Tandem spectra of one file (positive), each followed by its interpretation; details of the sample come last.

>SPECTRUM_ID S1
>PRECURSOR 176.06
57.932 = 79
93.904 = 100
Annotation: Reads as inorganic or metal-containing ion. A better scan would help confirm this. Confidence 0.78. Elutes at 891 s.

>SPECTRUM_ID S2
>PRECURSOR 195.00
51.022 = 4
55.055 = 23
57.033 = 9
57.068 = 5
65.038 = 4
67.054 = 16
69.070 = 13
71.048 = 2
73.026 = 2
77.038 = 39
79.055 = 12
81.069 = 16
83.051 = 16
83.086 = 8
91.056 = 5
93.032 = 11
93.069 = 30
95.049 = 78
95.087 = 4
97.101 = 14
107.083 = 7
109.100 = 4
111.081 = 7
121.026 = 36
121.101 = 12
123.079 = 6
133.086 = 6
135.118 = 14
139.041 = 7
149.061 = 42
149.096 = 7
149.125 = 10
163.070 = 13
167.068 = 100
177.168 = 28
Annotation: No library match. No formula scored well. Elutes at 914 s.

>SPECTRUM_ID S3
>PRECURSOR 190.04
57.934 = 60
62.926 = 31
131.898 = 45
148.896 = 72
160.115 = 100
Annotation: Reads as inorganic or metal-containing ion. A better scan would help confirm this. Confidence 0.78. Elutes at 891 s.

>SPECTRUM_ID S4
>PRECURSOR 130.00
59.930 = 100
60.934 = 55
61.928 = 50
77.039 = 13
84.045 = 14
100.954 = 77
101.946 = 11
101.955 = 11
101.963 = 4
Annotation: Reads as inorganic or metal-containing ion. Confidence 0.80. Elutes at 893 s.

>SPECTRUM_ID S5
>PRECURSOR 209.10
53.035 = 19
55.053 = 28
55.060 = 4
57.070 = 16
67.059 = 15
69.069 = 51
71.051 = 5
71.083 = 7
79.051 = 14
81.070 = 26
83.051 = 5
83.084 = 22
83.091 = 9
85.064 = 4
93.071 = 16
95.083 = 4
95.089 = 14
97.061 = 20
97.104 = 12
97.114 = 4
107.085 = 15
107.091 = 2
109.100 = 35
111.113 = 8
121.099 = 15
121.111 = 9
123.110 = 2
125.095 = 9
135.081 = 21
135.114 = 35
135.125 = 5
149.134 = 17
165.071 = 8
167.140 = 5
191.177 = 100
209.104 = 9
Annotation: Reads as inorganic or metal-containing ion. A better scan would help confirm this. Confidence 0.78. Elutes at 914 s.

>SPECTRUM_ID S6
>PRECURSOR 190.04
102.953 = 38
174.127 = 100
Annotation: Reads as inorganic or metal-containing ion. A better scan would help confirm this. Confidence 0.78. Elutes at 904 s.

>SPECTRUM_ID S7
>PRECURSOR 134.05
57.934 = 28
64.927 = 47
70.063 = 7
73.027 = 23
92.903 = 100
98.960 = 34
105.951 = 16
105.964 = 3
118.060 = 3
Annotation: Reads as inorganic or metal-containing ion. Confidence 0.80. Elutes at 907 s.

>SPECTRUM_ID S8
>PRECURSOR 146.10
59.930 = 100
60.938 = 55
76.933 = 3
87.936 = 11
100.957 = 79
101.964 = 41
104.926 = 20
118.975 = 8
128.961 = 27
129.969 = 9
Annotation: Reads as inorganic or metal-containing ion. Confidence 0.80. Elutes at 895 s.

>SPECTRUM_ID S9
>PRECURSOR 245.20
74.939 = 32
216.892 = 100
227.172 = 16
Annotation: Reads as inorganic or metal-containing ion. A better scan would help confirm this. Confidence 0.78. Elutes at 891 s.

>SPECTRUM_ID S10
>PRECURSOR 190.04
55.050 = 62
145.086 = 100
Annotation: Reads as inorganic or metal-containing ion. A better scan would help confirm this. Confidence 0.78. Elutes at 912 s.

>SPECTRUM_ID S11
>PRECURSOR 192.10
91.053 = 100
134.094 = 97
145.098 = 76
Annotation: Reads as inorganic or metal-containing ion. A better scan would help confirm this. Confidence 0.78. Elutes at 892 s.

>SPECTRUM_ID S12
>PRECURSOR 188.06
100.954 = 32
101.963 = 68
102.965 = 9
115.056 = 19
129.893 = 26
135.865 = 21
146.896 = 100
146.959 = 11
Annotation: Reads as inorganic or metal-containing ion. Confidence 0.80. Elutes at 886 s.

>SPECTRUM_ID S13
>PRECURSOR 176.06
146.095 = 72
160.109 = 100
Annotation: Reads as inorganic or metal-containing ion. A better scan would help confirm this. Confidence 0.78. Elutes at 904 s.

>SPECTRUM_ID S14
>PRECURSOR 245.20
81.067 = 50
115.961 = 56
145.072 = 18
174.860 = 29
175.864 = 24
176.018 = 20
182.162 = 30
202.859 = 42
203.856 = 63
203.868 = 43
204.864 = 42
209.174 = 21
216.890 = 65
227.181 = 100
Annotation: Reads as inorganic or metal-containing ion. A better scan would help confirm this. Confidence 0.78. Elutes at 914 s.

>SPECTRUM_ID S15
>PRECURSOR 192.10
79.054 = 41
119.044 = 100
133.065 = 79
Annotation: Reads as inorganic or metal-containing ion. A better scan would help confirm this. Confidence 0.78. Elutes at 913 s.

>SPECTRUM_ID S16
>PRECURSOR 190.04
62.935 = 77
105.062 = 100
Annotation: Reads as inorganic or metal-containing ion. A better scan would help confirm this. Confidence 0.78. Elutes at 897 s.

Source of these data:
Source: Mus musculus
Instrument: ABI Sciex 5600 TripleTOF
Study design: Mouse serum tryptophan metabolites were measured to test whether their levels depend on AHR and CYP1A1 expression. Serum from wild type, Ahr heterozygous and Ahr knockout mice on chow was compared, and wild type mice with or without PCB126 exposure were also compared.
Genotype: Ahr heterozygous (Ahr+/-)
Material: serum
Treatment: none (chow diet)
Run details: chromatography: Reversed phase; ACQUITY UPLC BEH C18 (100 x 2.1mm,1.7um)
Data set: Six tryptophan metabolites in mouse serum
